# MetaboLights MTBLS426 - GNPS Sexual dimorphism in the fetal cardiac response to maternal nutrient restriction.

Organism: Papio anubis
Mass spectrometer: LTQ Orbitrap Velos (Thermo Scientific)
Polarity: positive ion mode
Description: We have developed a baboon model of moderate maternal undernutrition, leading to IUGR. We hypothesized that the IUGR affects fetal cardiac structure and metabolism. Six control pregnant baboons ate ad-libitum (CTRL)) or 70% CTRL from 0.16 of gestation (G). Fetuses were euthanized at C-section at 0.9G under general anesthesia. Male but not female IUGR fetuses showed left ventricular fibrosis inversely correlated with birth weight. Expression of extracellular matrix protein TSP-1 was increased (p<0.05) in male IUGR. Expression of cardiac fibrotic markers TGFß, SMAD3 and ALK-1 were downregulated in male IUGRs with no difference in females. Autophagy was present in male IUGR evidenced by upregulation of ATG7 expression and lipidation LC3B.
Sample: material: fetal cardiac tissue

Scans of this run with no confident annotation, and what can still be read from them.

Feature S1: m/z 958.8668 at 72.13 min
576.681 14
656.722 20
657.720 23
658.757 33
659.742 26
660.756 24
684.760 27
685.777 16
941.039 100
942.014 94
Best ion formula, uncertain: C61H114NO6+. The selected precursor is its M+2 isotope peak.

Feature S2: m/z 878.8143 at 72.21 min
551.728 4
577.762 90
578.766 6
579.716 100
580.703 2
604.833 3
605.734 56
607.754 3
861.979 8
Composition C55H108NO6+; not identified further. This scan alone may not settle the call.

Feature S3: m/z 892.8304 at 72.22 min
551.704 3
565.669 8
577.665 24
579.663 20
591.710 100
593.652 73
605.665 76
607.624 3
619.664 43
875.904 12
Composition C56H110NO6+; not identified further. This scan alone may not settle the call.

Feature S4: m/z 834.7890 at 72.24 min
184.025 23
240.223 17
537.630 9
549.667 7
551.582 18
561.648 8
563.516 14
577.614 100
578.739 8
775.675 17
Best ion formula, uncertain: C53H104NO5+.

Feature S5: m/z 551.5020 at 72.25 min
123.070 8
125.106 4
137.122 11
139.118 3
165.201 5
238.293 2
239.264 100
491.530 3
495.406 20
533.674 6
Composition C35H67O4+; not identified further. This scan alone may not settle the call.

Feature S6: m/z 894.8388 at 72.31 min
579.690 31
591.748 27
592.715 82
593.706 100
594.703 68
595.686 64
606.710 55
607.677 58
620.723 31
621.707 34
Best ion formula, uncertain: C56H110NO6+. The selected precursor is its M+2 isotope peak.

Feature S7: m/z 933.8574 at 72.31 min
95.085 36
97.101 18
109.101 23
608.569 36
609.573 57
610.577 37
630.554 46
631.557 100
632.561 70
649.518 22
Best ion formula, uncertain: C58H113N2O6+. This ion alone may not settle the call.
Fragment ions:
- 95.085 = C7H11+
- 97.101 = C7H13+
- 109.101 = C8H13+
- 610.577 = C38H76NO4+
- 631.557 = C40H73NO4+•
- 632.561 = C40H74NO4+

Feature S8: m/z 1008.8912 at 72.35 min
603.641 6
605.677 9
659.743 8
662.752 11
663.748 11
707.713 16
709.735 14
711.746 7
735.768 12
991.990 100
Best ion formula, uncertain: C65H118NO6+. Much of the strong signal is not assigned to this ion.
